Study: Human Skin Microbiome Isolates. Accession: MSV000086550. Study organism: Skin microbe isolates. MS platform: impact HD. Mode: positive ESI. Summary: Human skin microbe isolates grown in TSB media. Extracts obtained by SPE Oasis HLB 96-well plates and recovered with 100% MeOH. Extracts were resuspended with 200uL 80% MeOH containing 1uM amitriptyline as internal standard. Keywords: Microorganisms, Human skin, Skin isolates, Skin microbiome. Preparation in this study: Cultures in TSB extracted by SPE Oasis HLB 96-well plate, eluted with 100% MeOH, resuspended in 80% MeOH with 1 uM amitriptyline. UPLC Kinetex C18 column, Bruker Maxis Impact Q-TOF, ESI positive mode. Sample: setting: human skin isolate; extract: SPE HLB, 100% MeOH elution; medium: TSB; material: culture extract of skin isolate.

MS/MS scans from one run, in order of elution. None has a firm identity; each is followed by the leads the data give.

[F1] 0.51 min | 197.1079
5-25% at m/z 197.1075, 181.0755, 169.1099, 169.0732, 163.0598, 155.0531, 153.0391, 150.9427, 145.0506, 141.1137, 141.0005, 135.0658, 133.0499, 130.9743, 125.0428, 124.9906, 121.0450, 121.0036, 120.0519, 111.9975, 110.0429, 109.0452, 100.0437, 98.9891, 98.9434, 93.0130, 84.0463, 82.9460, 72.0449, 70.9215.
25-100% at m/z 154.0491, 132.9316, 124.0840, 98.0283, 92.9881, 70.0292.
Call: Unassigned.

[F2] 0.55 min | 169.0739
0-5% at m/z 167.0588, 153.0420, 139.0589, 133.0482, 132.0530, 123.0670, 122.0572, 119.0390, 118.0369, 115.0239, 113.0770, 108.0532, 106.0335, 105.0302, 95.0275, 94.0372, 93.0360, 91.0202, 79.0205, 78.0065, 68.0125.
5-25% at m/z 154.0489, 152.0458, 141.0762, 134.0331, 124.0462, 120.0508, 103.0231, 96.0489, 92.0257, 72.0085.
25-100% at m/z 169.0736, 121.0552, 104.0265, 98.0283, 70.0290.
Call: Small ions: 152.0458 C6H6N3O2+, 72.0085 C2H2NO2+, 70.0290 C3H4NO+.

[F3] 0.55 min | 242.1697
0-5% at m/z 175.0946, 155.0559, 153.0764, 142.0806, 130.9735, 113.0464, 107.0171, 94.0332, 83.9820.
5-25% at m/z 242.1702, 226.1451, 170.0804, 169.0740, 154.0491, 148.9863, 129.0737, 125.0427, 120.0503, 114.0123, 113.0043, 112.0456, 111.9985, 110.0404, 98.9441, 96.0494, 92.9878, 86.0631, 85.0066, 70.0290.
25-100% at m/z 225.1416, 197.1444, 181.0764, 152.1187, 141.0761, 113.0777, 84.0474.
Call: Neutral losses: NH3 to 225.1416. Small ions: 152.1187 C8H14N3+.

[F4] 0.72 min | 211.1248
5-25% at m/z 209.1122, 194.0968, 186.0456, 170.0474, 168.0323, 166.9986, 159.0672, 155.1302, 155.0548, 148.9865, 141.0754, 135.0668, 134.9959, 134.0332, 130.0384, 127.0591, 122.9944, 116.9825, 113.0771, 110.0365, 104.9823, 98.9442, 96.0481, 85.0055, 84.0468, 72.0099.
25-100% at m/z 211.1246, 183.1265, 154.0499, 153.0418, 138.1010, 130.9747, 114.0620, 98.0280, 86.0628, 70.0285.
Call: Unassigned.

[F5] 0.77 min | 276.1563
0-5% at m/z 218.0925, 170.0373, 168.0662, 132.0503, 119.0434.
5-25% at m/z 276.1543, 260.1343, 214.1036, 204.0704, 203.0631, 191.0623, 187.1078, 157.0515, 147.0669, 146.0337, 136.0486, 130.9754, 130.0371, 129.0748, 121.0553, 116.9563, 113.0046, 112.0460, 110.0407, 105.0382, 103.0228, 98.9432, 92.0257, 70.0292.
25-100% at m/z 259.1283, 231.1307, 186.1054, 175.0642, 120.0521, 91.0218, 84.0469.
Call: Neutral losses: NH3 to 259.1283. Small ions: 147.0669 C7H7N4+, 70.0292 C3H4NO+.

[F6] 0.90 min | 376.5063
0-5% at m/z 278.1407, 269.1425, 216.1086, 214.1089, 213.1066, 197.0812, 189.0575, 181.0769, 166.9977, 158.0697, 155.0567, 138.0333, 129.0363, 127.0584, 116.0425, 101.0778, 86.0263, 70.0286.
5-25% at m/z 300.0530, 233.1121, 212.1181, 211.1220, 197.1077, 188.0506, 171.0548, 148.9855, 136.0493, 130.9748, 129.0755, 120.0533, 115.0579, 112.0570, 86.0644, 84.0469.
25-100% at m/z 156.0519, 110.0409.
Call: Likely inorganic or metal-containing ion. A better scan would help confirm this.

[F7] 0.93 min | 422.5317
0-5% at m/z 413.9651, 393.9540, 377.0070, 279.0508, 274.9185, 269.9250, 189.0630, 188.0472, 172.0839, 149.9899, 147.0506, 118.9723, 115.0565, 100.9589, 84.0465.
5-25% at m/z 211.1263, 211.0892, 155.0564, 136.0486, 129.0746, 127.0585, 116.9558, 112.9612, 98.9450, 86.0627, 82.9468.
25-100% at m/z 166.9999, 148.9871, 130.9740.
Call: Likely inorganic or metal-containing ion.

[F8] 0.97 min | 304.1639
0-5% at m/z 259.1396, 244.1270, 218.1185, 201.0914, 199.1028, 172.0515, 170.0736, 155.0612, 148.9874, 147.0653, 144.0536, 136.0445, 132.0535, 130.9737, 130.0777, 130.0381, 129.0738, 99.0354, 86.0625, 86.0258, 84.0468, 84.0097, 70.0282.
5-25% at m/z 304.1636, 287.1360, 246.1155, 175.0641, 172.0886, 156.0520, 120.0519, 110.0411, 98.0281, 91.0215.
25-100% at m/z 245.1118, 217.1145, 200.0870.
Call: Reads as magnesium adduct ion (MgC14H29O3Cl+).

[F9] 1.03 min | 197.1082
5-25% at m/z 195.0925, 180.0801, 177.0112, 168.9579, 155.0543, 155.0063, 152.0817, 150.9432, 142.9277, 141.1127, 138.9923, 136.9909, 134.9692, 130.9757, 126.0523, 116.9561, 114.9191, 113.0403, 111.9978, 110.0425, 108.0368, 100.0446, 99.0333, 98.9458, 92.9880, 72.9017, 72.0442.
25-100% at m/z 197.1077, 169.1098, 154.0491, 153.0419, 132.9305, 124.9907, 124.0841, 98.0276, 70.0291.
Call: No annotation.

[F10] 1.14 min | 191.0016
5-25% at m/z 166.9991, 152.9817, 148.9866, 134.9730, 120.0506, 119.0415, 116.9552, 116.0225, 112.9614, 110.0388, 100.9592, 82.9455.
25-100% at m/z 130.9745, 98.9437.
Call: Likely inorganic or metal-containing ion.

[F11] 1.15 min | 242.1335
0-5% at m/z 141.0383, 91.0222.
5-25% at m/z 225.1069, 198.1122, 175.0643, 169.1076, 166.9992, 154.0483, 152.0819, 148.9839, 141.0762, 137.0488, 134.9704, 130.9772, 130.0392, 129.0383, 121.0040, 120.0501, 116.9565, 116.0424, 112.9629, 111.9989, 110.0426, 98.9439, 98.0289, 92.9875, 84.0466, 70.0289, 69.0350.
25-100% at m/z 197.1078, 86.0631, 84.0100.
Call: Small ions: 152.0819 C7H10N3O+, 70.0289 C3H4NO+.

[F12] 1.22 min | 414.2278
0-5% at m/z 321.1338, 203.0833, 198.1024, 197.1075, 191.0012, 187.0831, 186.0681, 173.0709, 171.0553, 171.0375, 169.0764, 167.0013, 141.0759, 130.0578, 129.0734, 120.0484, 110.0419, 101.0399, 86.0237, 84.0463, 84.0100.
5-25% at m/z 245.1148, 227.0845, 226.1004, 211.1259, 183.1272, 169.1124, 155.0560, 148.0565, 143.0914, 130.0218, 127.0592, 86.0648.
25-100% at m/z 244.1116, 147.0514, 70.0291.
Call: Reads as magnesium adduct ion (MgC18H36N3O4S+).

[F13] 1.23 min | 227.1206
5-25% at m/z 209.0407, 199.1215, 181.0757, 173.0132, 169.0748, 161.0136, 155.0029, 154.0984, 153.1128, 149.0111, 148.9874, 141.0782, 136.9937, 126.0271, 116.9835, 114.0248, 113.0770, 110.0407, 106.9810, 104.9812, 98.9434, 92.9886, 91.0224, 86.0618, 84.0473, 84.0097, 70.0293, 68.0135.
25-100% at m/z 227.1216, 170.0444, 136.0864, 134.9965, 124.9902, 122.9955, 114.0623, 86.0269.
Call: Small ions: 68.0135 C3H2NO+.

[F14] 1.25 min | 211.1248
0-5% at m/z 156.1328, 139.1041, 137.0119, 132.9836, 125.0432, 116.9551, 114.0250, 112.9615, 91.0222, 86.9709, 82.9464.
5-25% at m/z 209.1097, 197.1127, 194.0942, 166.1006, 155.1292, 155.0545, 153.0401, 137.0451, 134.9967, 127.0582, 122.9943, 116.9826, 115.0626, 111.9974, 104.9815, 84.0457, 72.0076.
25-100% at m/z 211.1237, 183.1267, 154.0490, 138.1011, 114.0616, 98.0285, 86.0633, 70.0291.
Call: No confident match or formula.

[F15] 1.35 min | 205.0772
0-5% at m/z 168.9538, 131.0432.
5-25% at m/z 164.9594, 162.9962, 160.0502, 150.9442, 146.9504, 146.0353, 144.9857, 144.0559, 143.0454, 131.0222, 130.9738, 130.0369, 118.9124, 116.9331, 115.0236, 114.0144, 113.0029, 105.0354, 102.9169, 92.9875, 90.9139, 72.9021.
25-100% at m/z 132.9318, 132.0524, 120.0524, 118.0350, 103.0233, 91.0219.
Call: Neutral losses: C3H9NO2 to 114.0144.

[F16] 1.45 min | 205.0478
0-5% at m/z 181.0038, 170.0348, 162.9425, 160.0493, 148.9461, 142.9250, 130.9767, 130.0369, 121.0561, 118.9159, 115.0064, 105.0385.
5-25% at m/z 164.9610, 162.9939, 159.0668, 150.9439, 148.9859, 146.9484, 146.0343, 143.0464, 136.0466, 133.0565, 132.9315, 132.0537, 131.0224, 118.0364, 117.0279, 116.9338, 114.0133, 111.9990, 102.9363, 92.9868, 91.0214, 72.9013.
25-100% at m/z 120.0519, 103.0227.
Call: Small ions: 146.0343 C7H4N3O+.
